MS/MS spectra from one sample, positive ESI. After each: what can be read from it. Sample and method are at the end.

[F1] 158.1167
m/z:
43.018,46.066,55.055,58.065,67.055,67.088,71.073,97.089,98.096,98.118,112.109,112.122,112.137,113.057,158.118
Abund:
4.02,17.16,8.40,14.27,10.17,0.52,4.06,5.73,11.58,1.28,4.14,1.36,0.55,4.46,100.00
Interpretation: Ion formula C8H16NO2+; adduct and structure open. Confidence 0.99. RT = 778 s.
Fragment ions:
43.018 C2H3O+
55.055 C4H7+
58.065 C3H8N+
67.055 C5H7+ (loss of C3H9NO2)
98.096 C6H12N+ (loss of C2H4O2)
158.118 C8H16NO2+ precursor

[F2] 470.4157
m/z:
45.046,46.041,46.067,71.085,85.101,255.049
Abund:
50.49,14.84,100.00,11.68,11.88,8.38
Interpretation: Small ions: 85.101 C6H13+, 71.085 C5H11+. No confident formula. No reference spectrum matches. RT = 839 s

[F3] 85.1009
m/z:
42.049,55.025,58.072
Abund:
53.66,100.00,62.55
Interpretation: Ion formula C6H13+; adduct and structure open. Some main peaks are unassigned, so the spectrum may be mixed. RT = 805 s

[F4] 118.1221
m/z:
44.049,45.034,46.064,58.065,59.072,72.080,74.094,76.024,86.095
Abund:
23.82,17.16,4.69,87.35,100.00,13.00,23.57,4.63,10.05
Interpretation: Likely N,N-Diethylethanolamine, CCN(CC)CCO (C6H15NO, [M+H]+). Class: Organonitrogen compounds. Confidence 0.79. RT = 841 s.
Fragment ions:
44.049 C2H6N+ (loss of C4H10O)
45.034 C2H5O+ (loss of C4H11N)
46.064 C2H8N+ (loss of C4H8O)
58.065 C3H8N+ (loss of C3H8O)
72.080 C4H10N+ (loss of C2H6O)
Candidates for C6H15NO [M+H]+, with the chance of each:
79% N,N-Diethylethanolamine, CCN(CC)CCO
21% none of these

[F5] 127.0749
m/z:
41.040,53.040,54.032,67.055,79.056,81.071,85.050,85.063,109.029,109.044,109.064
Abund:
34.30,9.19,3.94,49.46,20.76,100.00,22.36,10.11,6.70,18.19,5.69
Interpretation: Ion formula C7H11O2+; adduct and structure open. A better scan would help confirm this. RT = 827 s

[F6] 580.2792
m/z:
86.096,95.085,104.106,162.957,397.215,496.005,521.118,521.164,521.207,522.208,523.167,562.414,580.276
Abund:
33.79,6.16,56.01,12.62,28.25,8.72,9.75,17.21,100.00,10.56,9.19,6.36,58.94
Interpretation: A weak lead: LPC 20:5, C28H48NO7P, [M+K]+. Confidence 0.52. RT = 680 s.
Fragment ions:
86.096 C5H12N+
95.085 C7H11+
104.106 C5H14NO+
521.207 C25H39KO7P+ (loss of C3H9N)
580.276 C28H48KNO7P+ precursor

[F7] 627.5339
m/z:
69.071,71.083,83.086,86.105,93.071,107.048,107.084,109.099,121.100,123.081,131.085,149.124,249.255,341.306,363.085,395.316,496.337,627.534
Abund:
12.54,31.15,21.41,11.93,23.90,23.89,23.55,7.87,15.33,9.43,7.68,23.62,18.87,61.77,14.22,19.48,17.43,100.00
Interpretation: Ion formula probably C41H71O4+. RT = 775 s.
Fragment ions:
69.071 C5H9+
83.086 C6H11+
93.071 C7H9+
107.048 C7H7O+
123.081 C8H11O+
131.085 C10H11+
341.306 C21H41O3+
395.316 C24H43O4+
627.534 C41H71O4+ precursor

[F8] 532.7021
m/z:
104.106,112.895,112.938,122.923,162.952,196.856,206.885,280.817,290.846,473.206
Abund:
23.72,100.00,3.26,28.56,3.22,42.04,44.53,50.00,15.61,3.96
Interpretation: Likely inorganic or metal-containing ion. Confidence 0.80. RT = 653 s

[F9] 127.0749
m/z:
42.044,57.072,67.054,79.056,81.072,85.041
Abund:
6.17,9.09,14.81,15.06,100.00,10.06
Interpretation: Ion formula C7H11O2+; adduct and structure open. A better scan would help confirm this. RT = 810 s

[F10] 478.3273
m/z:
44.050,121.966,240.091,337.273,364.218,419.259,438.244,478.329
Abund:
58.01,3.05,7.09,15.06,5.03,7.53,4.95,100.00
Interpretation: A weak lead: LPC 16:0, C24H50NO7P, [M+H-H2O]+. A better scan would help confirm this. Confidence 0.56. RT = 711 s.
Fragment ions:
44.050 C2H6N+
240.091 C12H17O3P+•
337.273 C21H37O3+
478.329 C24H49NO6P+ precursor

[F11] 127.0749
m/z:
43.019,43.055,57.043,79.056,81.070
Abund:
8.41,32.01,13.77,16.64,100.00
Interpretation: Ion C7H11O2+, likely [M+H]+ of C7H10O2; structure open. Confidence 0.89. RT = 822 s.
Fragment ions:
43.019 C2H3O+ (loss of C5H8O)
43.055 C3H7+ (loss of C4H4O2)
81.070 C6H9+ (loss of CH2O2)

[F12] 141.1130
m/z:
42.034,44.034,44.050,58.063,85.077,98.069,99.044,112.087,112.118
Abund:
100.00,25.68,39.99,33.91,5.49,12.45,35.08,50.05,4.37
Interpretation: Ion formula probably C6H13N4+. This ion alone may not settle the call. Confidence 0.87. RT = 701 s.
Fragment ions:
42.034 C2H4N+ (loss of C4H9N3)
44.050 C2H6N+ (loss of C4H7N3)
85.077 C4H9N2+ (loss of C2H4N2)
112.087 C5H10N3+ (loss of CH3N)

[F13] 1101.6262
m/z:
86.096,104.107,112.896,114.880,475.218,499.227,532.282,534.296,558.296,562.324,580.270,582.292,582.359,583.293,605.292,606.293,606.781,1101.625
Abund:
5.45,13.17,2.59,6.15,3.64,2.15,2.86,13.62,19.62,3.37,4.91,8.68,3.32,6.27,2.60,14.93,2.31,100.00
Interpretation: Small ions: 104.107 C5H14NO+, 86.096 C5H12N+. Commonly read as 104.107 (choline), 86.096 (leucine or isoleucine immonium), though other structures fit. No confident formula. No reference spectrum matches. RT = 714 s

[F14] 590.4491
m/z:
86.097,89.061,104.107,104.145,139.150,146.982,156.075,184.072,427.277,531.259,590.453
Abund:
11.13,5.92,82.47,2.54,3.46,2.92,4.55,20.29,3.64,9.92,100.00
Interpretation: Small ions: 104.107 C5H14NO+, 86.097 C5H12N+. Commonly read as 104.107 (choline), though other structures fit. No confident formula. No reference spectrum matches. RT = 744 s

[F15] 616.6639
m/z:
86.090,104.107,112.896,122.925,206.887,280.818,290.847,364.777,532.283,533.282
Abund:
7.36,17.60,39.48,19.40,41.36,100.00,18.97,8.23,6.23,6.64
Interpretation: Likely inorganic or metal-containing ion. Confidence 0.80. RT = 690 s

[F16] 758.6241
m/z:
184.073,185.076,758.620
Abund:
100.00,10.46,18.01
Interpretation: Probably SM 38:2;O2, C43H85N2O6P, as [M+H]+. What was isolated is the M+1 isotope of that ion. Confidence 0.85. RT = 639 s

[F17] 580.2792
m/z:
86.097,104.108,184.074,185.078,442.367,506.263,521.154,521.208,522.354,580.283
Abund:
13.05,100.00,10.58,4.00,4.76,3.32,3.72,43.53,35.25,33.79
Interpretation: Ion formula probably C28H48KNO7P+. This ion alone may not settle the call. RT = 719 s

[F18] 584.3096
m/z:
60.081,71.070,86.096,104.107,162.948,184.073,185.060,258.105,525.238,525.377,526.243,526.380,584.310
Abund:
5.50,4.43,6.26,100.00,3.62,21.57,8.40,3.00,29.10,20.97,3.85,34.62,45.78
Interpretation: A weak lead: LPC 20:3, C28H52NO7P, [M+K]+. This ion alone may not settle the call. Confidence 0.56. RT = 755 s.
Fragment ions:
60.081 C3H10N+
86.096 C5H12N+
104.107 C5H14NO+
185.060 C12H9O2+
525.238 C25H43KO7P+ (loss of C3H9N)
584.310 C28H52KNO7P+ precursor

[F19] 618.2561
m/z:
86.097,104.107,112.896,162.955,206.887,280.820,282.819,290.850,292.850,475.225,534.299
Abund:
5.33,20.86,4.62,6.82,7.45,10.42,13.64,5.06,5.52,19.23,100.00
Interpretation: Small ions: 104.107 C5H14NO+, 86.097 C5H12N+. Commonly read as 104.107 (choline), though other structures fit. No confident formula. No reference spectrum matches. RT = 672 s

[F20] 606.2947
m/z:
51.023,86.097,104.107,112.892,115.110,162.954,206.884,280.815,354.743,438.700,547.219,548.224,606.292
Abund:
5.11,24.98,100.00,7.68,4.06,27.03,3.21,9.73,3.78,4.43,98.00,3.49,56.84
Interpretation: Probably LPC 22:6, C30H50NO7P, as [M+K]+. This ion alone may not settle the call. Confidence 0.76. RT = 655 s.
Fragment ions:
51.023 C4H3+
86.097 C5H12N+
104.107 C5H14NO+
547.219 C27H41KO7P+ (loss of C3H9N)
606.292 C30H50KNO7P+ precursor

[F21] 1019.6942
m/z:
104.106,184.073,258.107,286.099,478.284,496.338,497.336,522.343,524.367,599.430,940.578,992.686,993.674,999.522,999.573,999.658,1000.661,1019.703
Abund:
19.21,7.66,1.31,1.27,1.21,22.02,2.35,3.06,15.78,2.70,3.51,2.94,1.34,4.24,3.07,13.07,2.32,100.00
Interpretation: Losses from the precursor: HCN to 992.686. Small ions: 104.106 C5H14NO+. Commonly read as 104.106 (choline), though other structures fit. No confident formula. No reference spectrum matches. RT = 780 s

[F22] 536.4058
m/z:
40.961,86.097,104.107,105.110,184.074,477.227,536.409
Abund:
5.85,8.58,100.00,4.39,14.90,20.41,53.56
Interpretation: Probably LPC O-20:1, C28H58NO6P, as [M+H]+. Confidence 0.84. RT = 768 s.
Fragment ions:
86.097 C5H12N+
104.107 C5H14NO+
184.074 C5H15NO4P+
536.409 C28H59NO6P+ precursor

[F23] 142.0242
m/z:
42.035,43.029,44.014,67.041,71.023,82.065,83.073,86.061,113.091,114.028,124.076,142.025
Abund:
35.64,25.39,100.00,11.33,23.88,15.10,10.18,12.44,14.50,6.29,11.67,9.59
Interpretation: Ranked ion formulas (unconfirmed): C4H4N3O3+ (score 0.56, explains 35%). Top candidate: [M+H]+ of C4H3N3O3. If C4H4N3O3+: fragments: 44.014 CH2NO+, 42.035 C2H4N+. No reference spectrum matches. RT = 795 s

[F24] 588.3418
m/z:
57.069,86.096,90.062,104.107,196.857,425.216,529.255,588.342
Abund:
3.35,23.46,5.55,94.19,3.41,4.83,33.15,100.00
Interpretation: Small ions: 104.107 C5H14NO+, 86.096 C5H12N+. Commonly read as 104.107 (choline), 86.096 (leucine or isoleucine immonium), though other structures fit. No confident formula. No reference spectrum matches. RT = 712 s

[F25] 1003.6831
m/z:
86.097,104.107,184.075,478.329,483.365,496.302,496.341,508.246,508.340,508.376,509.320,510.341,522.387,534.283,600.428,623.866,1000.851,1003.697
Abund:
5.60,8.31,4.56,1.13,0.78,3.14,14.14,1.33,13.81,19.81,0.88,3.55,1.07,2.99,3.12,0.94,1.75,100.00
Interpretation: Small ions: 104.107 C5H14NO+, 86.097 C5H12N+. Commonly read as 104.107 (choline), though other structures fit. No confident formula. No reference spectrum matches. RT = 777 s

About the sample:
Sample origin: Homo sapiens
Acquired on: 6545 Q-TOF LC/MS
Study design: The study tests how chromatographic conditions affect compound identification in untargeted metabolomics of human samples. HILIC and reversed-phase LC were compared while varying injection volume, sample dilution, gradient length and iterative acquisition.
Dose: 10 uL injection
Gradient duration: 120 min
Project: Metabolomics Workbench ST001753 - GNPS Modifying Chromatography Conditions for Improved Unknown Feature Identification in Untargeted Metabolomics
